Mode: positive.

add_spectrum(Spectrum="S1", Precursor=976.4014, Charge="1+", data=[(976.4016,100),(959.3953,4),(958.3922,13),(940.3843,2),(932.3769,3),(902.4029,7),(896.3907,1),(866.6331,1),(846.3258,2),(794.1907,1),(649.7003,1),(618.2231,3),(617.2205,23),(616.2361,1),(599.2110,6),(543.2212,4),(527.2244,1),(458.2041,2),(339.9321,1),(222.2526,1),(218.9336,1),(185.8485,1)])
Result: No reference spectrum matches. No confident formula. Mass differences fit H2O to 958.3922, C2H2O3 to 902.4029. RT = 0.6 min

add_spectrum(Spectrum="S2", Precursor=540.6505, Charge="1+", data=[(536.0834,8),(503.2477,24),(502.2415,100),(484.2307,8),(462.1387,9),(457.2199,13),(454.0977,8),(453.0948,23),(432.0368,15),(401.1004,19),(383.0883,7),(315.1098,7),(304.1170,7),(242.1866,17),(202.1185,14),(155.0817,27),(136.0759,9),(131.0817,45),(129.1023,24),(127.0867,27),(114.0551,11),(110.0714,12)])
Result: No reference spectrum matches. No confident formula. Fragments with one fitting formula: 155.0817 C7H11N2O2+, 136.0759 C8H10NO+, 131.0817 C5H11N2O2+, 127.0867 C6H11N2O+, 114.0551 C5H8NO2+, 110.0714 C5H8N3+. RT = 0.7 min

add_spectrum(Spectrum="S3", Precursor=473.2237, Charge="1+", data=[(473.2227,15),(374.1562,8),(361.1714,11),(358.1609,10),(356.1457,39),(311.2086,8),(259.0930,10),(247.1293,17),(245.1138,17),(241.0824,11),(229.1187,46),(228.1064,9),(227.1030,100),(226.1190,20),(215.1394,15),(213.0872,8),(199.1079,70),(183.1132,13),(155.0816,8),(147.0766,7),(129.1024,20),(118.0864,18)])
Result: Ion C20H33N4O9+, likely [M+H]+ of C20H32N4O9; structure open. A better scan would help confirm this. (p = 0.90). RT = 0.7 min.
Annotated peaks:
  118.0864: C5H12NO2+
  147.0766: C5H11N2O3+
  155.0816: C7H11N2O2+
  183.1132: C9H15N2O2+
  199.1079: C9H15N2O3+
  213.0872: C9H13N2O4+
  215.1394: C10H19N2O3+
  226.1190: C10H16N3O3+
  227.1030: C10H15N2O4+
  229.1187: C10H17N2O4+
  241.0824: C10H13N2O5+
  245.1138: C10H17N2O5+
  247.1293: C10H19N2O5+
  259.0930: C10H15N2O6+
  311.2086: C15H27N4O3+
  356.1457: C15H22N3O7+
  358.1609: C15H24N3O7+
  361.1714: C14H25N4O7+
  374.1562: C15H24N3O8+ (C5H9NO lost)
  473.2227: C20H33N4O9+ precursor

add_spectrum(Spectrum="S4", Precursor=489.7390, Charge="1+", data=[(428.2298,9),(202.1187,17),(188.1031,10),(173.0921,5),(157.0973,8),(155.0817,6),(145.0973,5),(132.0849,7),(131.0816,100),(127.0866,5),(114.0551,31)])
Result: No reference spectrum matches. No confident formula. Fragments with one fitting formula: 157.0973 C7H13N2O2+, 155.0817 C7H11N2O2+, 131.0816 C5H11N2O2+, 114.0551 C5H8NO2+. RT = 1.0 min

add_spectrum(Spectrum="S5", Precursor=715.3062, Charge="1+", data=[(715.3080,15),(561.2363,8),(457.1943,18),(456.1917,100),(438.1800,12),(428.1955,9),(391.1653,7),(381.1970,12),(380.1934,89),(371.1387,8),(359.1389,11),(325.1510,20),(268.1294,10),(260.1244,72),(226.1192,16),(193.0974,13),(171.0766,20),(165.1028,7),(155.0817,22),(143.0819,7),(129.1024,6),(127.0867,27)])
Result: Ion C29H47N8O11S+, likely [M+H]+ of C29H46N8O11S; structure open. (p = 0.86). RT = 1.7 min.
Annotated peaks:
  127.0867: C6H11N2O+
  143.0819: C6H11N2O2+
  155.0817: C7H11N2O2+
  165.1028: C9H13N2O+
  171.0766: C7H11N2O3+
  226.1192: C10H16N3O3+
  260.1244: C10H18N3O5+
  268.1294: C12H18N3O4+
  715.3080: C29H47N8O11S+ precursor

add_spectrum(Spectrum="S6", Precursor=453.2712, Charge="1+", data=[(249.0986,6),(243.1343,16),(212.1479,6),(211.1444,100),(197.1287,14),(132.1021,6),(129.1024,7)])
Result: Tentative composition C22H37N4O6+. (p = 0.68). RT = 2.2 min.
Annotated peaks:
  132.1021: C6H14NO2+
  197.1287: C10H17N2O2+
  211.1444: C11H19N2O2+
  243.1343: C11H19N2O4+
  249.0986: C11H13N4O3+

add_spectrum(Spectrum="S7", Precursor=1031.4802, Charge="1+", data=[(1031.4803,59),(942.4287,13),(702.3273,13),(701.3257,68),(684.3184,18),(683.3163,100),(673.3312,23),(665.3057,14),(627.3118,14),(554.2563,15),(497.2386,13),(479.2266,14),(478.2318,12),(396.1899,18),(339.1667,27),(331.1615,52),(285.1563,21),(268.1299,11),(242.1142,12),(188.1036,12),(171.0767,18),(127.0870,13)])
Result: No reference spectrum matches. No confident formula. Fragments with one fitting formula: 171.0767 C7H11N2O3+, 127.0870 C6H11N2O+. RT = 2.3 min

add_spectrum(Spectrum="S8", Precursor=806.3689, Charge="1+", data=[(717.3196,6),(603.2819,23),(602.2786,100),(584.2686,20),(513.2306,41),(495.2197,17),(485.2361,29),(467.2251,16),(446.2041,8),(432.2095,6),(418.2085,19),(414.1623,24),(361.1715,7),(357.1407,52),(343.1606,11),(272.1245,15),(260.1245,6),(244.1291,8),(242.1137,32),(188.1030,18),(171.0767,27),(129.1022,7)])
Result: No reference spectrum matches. No confident formula. Fragments with one fitting formula: 171.0767 C7H11N2O3+. RT = 2.4 min

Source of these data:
Source: Pseudomonas sp. GM25
Mass spectrometer: Q Exactive
Sample: strain: Pseudomonas sp. GM25; medium: R2A; method: C18 reverse phase, positive mode, Q Exactive; material: culture supernatant; extract: methanol-water (1:1)
Title: Populus trees 153 microbial isolates
